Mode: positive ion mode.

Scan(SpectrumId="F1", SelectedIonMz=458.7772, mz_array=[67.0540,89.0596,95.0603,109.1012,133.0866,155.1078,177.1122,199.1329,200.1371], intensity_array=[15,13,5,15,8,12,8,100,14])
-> Low-mass fragments fit 133.0866 C6H13O3+, 109.1012 C8H13+, 95.0603 C5H7N2+, 89.0596 C4H9O2+, 67.0540 C5H7+. tR 12.2 min.

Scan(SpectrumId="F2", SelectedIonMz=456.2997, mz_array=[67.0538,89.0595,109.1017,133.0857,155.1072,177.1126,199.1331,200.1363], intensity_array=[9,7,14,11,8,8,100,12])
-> Ranked ion formulas (unconfirmed): C21H46NO7S+, score 0.10. Low-mass fragments fit 155.1072 C9H15O2+, 133.0857 C6H13O3+, 109.1017 C8H13+, 89.0595 C4H9O2+, 67.0538 C5H7+. tR 12.2 min.

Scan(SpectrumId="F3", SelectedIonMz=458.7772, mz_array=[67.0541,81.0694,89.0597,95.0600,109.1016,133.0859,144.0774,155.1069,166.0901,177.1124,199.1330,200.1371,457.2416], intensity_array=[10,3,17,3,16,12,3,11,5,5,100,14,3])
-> Low-mass fragments fit 155.1069 C9H15O2+, 133.0859 C6H13O3+, 109.1016 C8H13+, 89.0597 C4H9O2+, 67.0541 C5H7+. Possible markers: 89.0597 (polyethylene glycol unit). tR 12.2 min.

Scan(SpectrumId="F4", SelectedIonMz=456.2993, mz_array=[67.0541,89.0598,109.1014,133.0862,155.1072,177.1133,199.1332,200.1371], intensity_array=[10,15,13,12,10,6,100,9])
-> Low-mass fragments fit 155.1072 C9H15O2+, 133.0862 C6H13O3+, 109.1014 C8H13+, 89.0598 C4H9O2+, 67.0541 C5H7+. tR 12.2 min.

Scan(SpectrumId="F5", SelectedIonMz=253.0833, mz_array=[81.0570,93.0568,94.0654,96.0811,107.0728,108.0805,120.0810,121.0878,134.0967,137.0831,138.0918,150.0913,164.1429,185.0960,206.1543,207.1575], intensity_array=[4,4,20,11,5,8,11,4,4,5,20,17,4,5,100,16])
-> Low-mass fragments fit 150.0913 C9H12NO+, 138.0918 C8H12NO+, 120.0810 C8H10N+, 108.0805 C7H10N+, 96.0811 C6H10N+, 94.0654 C6H8N+. tR 12.2 min.

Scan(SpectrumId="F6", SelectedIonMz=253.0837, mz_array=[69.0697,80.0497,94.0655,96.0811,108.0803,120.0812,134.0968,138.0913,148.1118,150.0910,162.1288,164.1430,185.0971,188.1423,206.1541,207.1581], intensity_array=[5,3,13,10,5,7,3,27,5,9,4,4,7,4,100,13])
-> The ion is C14H14NaO3+. This ion alone may not settle the call. Some main peaks are unassigned, so the spectrum may be mixed. tR 12.3 min.

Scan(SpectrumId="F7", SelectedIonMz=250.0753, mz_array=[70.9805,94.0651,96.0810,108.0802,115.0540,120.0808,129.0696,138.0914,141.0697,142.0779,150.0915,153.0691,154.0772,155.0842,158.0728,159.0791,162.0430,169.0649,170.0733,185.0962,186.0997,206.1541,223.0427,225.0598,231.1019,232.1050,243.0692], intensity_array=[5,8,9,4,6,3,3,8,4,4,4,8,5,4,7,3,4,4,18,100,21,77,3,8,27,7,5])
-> Probably not a sample metabolite as such: calcium adduct ion, CaC11H16NO3+. tR 12.3 min.

Scan(SpectrumId="F8", SelectedIonMz=816.4955, mz_array=[83.0854,89.0595,97.1013,99.0444,107.0856,125.0964,197.1176,215.1279,216.1317,259.1543,303.1802,304.1851,347.2050,781.4557,816.4962], intensity_array=[3,3,9,4,5,7,5,100,9,16,13,3,6,3,13], annotation=["","","C7H13+","","C8H11+","C8H13O+","C11H17O3+","C11H19O4+","","C13H23O5+","C15H27O6+","","","","C38H74NO17+ (precursor)"])
-> Ion formula probably C38H74NO17+. tR 13.1 min.
Chance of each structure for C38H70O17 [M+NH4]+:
O=C(O)CCCCCCCC(=O)OCCOCCOCCOCCOCCOCCOCCOCCOCCOCCOC(=O)CCCCCCCC(=O)O (in silico), p=20%
none of these, p=80%

Scan(SpectrumId="F9", SelectedIonMz=772.4698, mz_array=[79.0535,81.0701,83.0860,97.1021,99.0443,125.0962,154.0487,197.1173,215.1281,216.1315,259.1544,303.1816,347.2071,737.4313,772.4681], intensity_array=[3,4,4,7,4,6,4,5,100,9,15,11,6,3,9], annotation=["","","C6H11+","C7H13+","","C8H13O+","","C11H17O3+","C11H19O4+","","C13H23O5+","","C17H31O7+","","C36H70NO16+ (precursor)"])
-> Ion formula probably C36H70NO16+. tR 13.1 min.
Chance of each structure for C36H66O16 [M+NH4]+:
O=C(O)CCCCCCCC(=O)OCCOCCOCCOCCOCCOCCOCCOCCOCCOC(=O)CCCCCCCC(=O)O (in silico), p=15%
none of these, p=85%

Scan(SpectrumId="F10", SelectedIonMz=860.5204, mz_array=[79.0543,81.0699,83.0854,89.0598,97.1014,99.0446,107.0861,125.0965,133.0862,197.1178,199.1318,215.1279,216.1316,259.1541,303.1800,347.2065,391.2333,860.5229], intensity_array=[3,3,8,5,16,7,3,5,3,5,5,100,13,16,16,11,5,18], annotation=["","","C6H11+","C4H9O2+","C7H13+","C5H7O2+","","C8H13O+","","C11H17O3+","","C11H19O4+","","C13H23O5+","C15H27O6+","C17H31O7+","C19H35O8+","C40H78NO18+ (precursor)"])
-> Likely formula C40H74O18 ([M+NH4]+, ion C40H78NO18+). tR 13.1 min.
Chance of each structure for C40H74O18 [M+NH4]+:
O=C(O)CCCCCCCC(=O)OCCOCCOCCOCCOCCOCCOCCOCCOCCOCCOCCOC(=O)CCCCCCCC(=O)O (in silico), p=16%
none of these, p=84%

Scan(SpectrumId="F11", SelectedIonMz=816.4940, mz_array=[67.0541,83.0856,89.0596,97.1013,99.0439,107.0857,125.0960,197.1171,199.1331,215.1277,216.1314,259.1535,303.1808,347.2075,391.2331,816.4947], intensity_array=[3,5,3,12,7,6,7,6,3,100,10,18,13,9,3,13], annotation=["","C6H11+","","C7H13+","C5H7O2+","C8H11+","C8H13O+","C11H17O3+","","C11H19O4+","","C13H23O5+","C15H27O6+","C17H31O7+","","C38H74NO17+ (precursor)"])
-> Ion formula probably C38H74NO17+. tR 13.1 min.
Chance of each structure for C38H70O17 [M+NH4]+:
O=C(O)CCCCCCCC(=O)OCCOCCOCCOCCOCCOCCOCCOCCOCCOCCOC(=O)CCCCCCCC(=O)O (in silico), p=20%
none of these, p=80%

Scan(SpectrumId="F12", SelectedIonMz=904.5470, mz_array=[79.0542,81.0695,83.0855,89.0593,97.1013,99.0445,107.0863,125.0967,133.0860,135.0811,197.1175,215.1282,216.1317,241.1445,259.1548,260.1584,303.1810,304.1835,347.2071,391.2333,869.5059,904.5461], intensity_array=[3,2,3,2,8,5,3,8,2,2,5,100,13,3,16,2,13,2,10,6,2,14], annotation=["","","","","C7H13+","C5H7O2+","","C8H13O+","","","C11H17O3+","C11H19O4+","","","C13H23O5+","","C15H27O6+","","C17H31O7+","C19H35O8+","","C42H82NO19+ (precursor)"])
-> Ion formula probably C42H82NO19+. tR 13.2 min.
Chance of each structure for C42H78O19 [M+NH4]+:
O=C(O)CCCCCCCC(=O)OCCOCCOCCOCCOCCOCCOCCOCCOCCOCCOCCOCCOC(=O)CCCCCCCC(=O)O (in silico), p=13%
none of these, p=87%

Scan(SpectrumId="F13", SelectedIonMz=860.5205, mz_array=[79.0541,81.0700,83.0858,89.0595,97.1011,99.0439,107.0855,125.0965,197.1172,199.1325,215.1279,216.1311,241.1428,259.1546,303.1799,347.2064,391.2339,825.4822,860.5201], intensity_array=[3,2,3,2,9,4,4,5,4,3,100,11,2,14,10,8,4,3,14], annotation=["","","","","C7H13+","","","C8H13O+","C11H17O3+","","C11H19O4+","","","C13H23O5+","C15H27O6+","C17H31O7+","","","C40H78NO18+ (precursor)"])
-> Likely formula C40H74O18 ([M+NH4]+, ion C40H78NO18+). tR 13.2 min.
Chance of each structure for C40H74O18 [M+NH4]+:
O=C(O)CCCCCCCC(=O)OCCOCCOCCOCCOCCOCCOCCOCCOCCOCCOCCOC(=O)CCCCCCCC(=O)O (in silico), p=16%
none of these, p=84%

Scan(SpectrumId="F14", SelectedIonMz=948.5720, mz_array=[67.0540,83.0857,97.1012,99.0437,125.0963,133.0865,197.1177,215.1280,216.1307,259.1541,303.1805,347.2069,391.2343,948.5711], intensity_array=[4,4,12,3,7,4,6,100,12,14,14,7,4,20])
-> Low-mass fragments fit 125.0963 C8H13O+, 97.1012 C7H13+. tR 13.2 min.

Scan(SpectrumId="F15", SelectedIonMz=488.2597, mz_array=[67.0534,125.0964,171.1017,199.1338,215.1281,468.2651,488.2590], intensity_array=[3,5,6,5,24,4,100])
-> Low-mass fragments fit 171.1017 C9H15O3+, 125.0964 C8H13O+. tR 13.2 min.

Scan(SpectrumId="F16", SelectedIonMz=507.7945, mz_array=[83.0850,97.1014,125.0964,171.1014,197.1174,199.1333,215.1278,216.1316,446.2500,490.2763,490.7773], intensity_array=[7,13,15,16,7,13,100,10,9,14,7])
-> Low-mass fragments fit 171.1014 C9H15O3+, 125.0964 C8H13O+, 97.1014 C7H13+, 83.0850 C6H11+. tR 13.2 min.

Scan(SpectrumId="F17", SelectedIonMz=904.5483, mz_array=[81.0698,97.1007,99.0447,125.0962,133.0860,197.1172,215.1279,216.1314,259.1540,303.1797,347.2065,391.2323,904.5443], intensity_array=[4,5,5,7,4,5,100,12,22,12,9,5,15], annotation=["","C7H13+","C5H7O2+","C8H13O+","C6H13O3+","C11H17O3+","C11H19O4+","","C13H23O5+","C15H27O6+","C17H31O7+","C19H35O8+","C42H82NO19+ (precursor)"])
-> Ion formula probably C42H82NO19+. tR 13.2 min.
Chance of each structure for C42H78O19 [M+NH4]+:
O=C(O)CCCCCCCC(=O)OCCOCCOCCOCCOCCOCCOCCOCCOCCOCCOCCOCCOC(=O)CCCCCCCC(=O)O (in silico), p=13%
none of these, p=87%

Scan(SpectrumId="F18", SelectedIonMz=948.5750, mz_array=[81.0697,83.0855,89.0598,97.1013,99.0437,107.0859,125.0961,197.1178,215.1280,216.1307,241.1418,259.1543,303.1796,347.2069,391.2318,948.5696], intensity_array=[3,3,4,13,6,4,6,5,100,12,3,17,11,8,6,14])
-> Low-mass fragments fit 125.0961 C8H13O+, 97.1013 C7H13+. tR 13.3 min.

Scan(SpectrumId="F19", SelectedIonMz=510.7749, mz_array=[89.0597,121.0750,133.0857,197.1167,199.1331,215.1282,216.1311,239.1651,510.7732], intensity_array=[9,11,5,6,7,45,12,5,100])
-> Low-mass fragments fit 133.0857 C6H13O3+, 89.0597 C4H9O2+. Possible markers: 89.0597 (polyethylene glycol unit). tR 13.3 min.

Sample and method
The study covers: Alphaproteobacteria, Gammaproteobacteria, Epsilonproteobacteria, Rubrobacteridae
Acquired on: maXis
Preparation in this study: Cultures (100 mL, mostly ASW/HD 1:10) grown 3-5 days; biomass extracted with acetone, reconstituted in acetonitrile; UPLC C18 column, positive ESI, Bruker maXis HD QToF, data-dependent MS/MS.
Run details: method: C18 reversed phase, positive ESI, maXis QToF; material: bacterial cells; extract: acetone extract of biomass
Data set: A metabolomics toolbox to assess and compare the metabolic potential of unexplored recalcitrant bacteria
Tags: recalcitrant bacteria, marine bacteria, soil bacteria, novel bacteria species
